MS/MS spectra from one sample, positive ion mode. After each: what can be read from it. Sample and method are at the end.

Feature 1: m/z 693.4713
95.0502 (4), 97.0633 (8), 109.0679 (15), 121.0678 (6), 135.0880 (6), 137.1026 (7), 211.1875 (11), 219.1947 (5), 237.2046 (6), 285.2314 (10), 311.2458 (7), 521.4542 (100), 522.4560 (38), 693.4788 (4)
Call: Ion formula probably C36H70O10P+. Observed at 453 s.

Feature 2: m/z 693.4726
97.0288 (4, C5H5O2+), 97.0659 (7), 121.0717 (6), 123.0872 (4), 154.9818 (4), 211.1844 (7), 219.1953 (4), 237.2038 (11), 285.2306 (5), 311.2472 (6), 312.2483 (5), 521.4550 (100, C33H61O4+ (loss of C3H9O6P)), 522.4559 (35), 523.4642 (15)
Call: Ion formula probably C36H70O10P+. Observed at 483 s.

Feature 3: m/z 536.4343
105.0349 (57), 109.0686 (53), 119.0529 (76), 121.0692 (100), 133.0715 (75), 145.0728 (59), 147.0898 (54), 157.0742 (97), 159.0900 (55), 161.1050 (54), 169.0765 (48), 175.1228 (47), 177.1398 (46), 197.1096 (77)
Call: By mass alone: 169.0765 C11H9N2+. Observed at 510 s.

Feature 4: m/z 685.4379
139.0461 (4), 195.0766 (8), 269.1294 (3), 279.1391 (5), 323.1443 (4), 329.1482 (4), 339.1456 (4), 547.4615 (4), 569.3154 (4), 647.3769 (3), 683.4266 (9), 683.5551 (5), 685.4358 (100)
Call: Ion formula probably C42H63NaO4P+. Another ion of the same compound would help confirm this. Observed at 343 s.

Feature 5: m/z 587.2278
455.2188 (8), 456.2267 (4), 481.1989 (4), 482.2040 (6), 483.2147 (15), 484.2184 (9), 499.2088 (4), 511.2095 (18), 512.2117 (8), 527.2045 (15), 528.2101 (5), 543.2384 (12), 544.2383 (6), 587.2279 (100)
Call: Losses from the precursor: C2H4O2 to 527.2045. Formula candidates: C26H39N2O11S+ (91% of fragment height). Observed at 242 s.

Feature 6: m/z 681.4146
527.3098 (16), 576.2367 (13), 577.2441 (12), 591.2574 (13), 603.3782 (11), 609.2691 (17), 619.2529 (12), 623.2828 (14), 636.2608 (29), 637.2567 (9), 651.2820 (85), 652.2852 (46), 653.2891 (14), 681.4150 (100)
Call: Ion formula probably C42H58NaO6+. The call may need more than this one scan. Some main peaks are unassigned, so the spectrum may be mixed. Observed at 229 s.

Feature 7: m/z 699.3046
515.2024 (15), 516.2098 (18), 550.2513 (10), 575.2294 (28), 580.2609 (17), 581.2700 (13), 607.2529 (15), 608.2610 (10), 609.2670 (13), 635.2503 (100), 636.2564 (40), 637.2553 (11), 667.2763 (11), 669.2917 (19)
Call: Losses from the precursor: CH2O to 669.2917, CH4O to 667.2763. Observed at 237 s.

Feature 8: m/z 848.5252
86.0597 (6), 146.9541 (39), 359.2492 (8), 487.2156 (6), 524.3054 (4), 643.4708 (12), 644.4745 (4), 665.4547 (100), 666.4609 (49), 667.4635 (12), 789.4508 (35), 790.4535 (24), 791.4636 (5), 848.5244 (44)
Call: Losses from the precursor: C3H9N to 789.4508. By mass alone: 86.0597 C4H8NO+. Observed at 263 s.

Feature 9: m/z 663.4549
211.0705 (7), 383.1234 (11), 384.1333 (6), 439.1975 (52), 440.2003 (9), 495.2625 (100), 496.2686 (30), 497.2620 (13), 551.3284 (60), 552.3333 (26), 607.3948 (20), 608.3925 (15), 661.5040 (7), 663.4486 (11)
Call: The ion is C42H64O4P+. A better scan would help confirm this. Observed at 388 s.

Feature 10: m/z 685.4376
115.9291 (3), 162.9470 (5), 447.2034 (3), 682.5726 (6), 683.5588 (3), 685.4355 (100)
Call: The ion is C42H63NaO4P+. Another ion of the same compound would help confirm this. Observed at 430 s.

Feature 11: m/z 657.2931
494.2612 (28), 510.2578 (41), 511.2654 (51), 521.2514 (27, C29H35N3O6+•), 537.2472 (100, C31H37O8+ (loss of C5H4N4)), 538.2532 (65, C29H36N3O7+ (loss of C7H5NO)), 553.2781 (46), 581.2750 (61, C34H37N4O5+ (loss of C2H4O3)), 582.2788 (26), 597.2706 (87, C34H37N4O6+ (loss of C2H4O2)), 598.2764 (54), 613.3026 (94, C35H41N4O6+ (loss of CO2)), 614.3065 (41), 625.2653 (56, C35H37N4O7+ (loss of CH4O))
Call: Ion formula probably C36H41N4O8+. Another ion of the same compound would help confirm this. Estimated probability 0.70. Observed at 245 s.

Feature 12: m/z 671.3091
437.2304 (15, C25H31N3O4+•), 466.2336 (13, C26H32N3O5+), 511.2334 (14), 539.3008 (15), 551.2624 (26), 567.2947 (50), 595.2797 (19, C36H39N2O6+ (loss of CH4N2O2)), 596.2991 (13), 599.2481 (14, C33H35N4O7+ (loss of C4H8O)), 611.2851 (27, C35H39N4O6+ (loss of C2H4O2)), 613.2692 (45, C36H39NO8+•), 653.2986 (16, C37H41N4O7+ (loss of H2O)), 669.2926 (26), 671.3095 (100, C37H43N4O8+ precursor)
Call: Ion formula probably C37H43N4O8+. Estimated probability 0.82. Observed at 240 s.

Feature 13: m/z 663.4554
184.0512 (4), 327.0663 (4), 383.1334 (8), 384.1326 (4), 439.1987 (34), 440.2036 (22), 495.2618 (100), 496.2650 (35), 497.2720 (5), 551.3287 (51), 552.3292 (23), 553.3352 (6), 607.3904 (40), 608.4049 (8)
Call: The ion is C42H64O4P+. A better scan would help confirm this. Observed at 458 s.

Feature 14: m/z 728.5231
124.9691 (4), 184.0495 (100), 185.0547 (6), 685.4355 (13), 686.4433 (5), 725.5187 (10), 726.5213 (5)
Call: Ion formula probably C40H75NO8P+. Another ion of the same compound would help confirm this. Estimated probability 0.67. Observed at 335 s.

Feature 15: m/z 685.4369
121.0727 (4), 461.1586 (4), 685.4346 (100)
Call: The ion is C42H63NaO4P+. Another ion of the same compound would help confirm this. Observed at 393 s.

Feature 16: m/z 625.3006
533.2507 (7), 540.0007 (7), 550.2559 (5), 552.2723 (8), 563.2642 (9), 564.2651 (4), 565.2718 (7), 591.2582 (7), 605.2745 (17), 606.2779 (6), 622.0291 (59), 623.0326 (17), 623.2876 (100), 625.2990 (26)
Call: Ion formula probably C36H41N4O6+. A better scan would help confirm this. Observed at 234 s.

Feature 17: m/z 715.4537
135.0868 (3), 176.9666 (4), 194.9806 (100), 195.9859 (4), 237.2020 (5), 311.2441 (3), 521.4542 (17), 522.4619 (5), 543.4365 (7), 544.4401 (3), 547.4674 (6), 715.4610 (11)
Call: Ion formula probably C36H69NaO10P+. Another ion of the same compound would help confirm this. Observed at 497 s.

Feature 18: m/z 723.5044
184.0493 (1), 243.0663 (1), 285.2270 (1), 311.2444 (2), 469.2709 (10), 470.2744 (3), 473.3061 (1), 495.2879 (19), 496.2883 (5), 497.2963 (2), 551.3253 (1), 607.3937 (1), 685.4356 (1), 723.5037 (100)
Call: Ion formula probably C39H72NaO10+. A better scan would help confirm this. Observed at 306 s.

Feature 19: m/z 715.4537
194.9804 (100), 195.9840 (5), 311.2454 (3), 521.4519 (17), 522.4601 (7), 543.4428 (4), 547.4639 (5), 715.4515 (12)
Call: Ion formula probably C36H69NaO10P+. Another ion of the same compound would help confirm this. Observed at 458 s.

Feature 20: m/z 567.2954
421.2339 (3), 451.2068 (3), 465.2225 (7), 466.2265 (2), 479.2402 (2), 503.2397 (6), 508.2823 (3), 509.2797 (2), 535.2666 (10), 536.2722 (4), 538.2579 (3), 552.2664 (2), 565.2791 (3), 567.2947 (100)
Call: Ion formula probably C31H44NaO8+. A better scan would help confirm this. Observed at 278 s.

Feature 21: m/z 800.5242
86.0589 (8), 146.9533 (81), 164.9655 (8), 184.0497 (61), 311.2461 (9), 593.2760 (7), 595.4716 (17), 596.4802 (8), 617.4539 (100), 618.4559 (39), 619.4661 (9, C32H69NaO7P+ (loss of C12H7NO)), 741.4490 (47, C41H67NaO8P+ (loss of C3H9N)), 742.4526 (19), 800.5279 (50, C44H76NNaO8P+ precursor)
Call: Ion formula probably C44H76NNaO8P+. Likely class: Glycerophospholipids. Estimated probability 0.71. Observed at 295 s.

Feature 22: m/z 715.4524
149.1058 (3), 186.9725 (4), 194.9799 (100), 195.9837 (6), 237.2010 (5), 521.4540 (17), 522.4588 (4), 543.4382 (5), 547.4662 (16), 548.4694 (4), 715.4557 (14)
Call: Ion formula probably C36H69NaO10P+. Another ion of the same compound would help confirm this. Observed at 535 s.

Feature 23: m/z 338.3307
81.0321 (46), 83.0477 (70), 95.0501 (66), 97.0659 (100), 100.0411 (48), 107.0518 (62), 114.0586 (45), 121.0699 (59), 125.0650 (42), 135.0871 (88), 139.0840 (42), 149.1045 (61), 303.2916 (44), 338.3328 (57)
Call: No confident match or formula. Observed at 265 s.

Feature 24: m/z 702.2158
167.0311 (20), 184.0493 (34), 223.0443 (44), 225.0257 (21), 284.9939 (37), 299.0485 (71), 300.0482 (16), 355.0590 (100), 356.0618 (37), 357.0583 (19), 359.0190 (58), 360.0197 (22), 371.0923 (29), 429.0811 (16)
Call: Formula candidates: C35H40BrF3N3O4+ (100% of fragment height); C35H37NNaO13+ (96% of fragment height). If right, neutral C35H39BrF3N3O4, [M+H]+. If C35H40BrF3N3O4+: main product ions: 371.0923 C17H22BrF2N2+, 300.0482 C13H9F3NO4+, 223.0443 C7H16BrN2O+. Observed at 272 s.

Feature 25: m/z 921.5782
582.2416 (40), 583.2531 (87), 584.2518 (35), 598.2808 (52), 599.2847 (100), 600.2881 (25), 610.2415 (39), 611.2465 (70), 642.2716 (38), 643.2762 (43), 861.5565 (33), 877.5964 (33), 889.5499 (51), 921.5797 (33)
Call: Losses from the precursor: CH4O to 889.5499, C2H4O2 to 861.5565. Observed at 502 s.

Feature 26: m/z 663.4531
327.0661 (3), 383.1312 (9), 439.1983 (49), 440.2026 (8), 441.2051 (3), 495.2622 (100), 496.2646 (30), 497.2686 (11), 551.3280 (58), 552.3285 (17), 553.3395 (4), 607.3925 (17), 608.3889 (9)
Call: Ion formula probably C42H64O4P+. A better scan would help confirm this. Observed at 420 s.

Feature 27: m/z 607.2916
123.0111 (3), 137.0292 (4), 163.0875 (3, C9H11N2O+), 219.1227 (3, C10H19O5+), 235.1193 (3, C11H15N4O2+), 337.1610 (3), 407.1960 (3, C24H27N2O4+), 459.2177 (4), 461.2258 (5), 519.2554 (3), 547.2703 (28, C34H35N4O3+ (loss of C2H4O2)), 548.2668 (11, C35H36N2O4+•), 549.2707 (4), 607.2916 (100, C36H39N4O5+ precursor)
Call: Ion formula probably C36H39N4O5+. A better scan would help confirm this. Estimated probability 0.76. Observed at 292 s.

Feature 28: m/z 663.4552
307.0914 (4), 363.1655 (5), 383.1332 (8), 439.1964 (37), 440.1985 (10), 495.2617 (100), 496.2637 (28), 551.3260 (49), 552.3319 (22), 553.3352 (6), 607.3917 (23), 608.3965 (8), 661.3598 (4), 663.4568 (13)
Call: The ion is C42H64O4P+. A better scan would help confirm this. Observed at 499 s.

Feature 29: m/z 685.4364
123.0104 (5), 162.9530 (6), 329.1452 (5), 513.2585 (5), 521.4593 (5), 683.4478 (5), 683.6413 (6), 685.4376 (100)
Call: The ion is C42H63NaO4P+. Another ion of the same compound would help confirm this. Observed at 485 s.

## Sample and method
Organism: Pseudo-nitzschia multistriata
Mass spectrometer: impact HD
Material: cells (endometabolome)
Study: Pseudo-nitzschia multistriata
Keywords: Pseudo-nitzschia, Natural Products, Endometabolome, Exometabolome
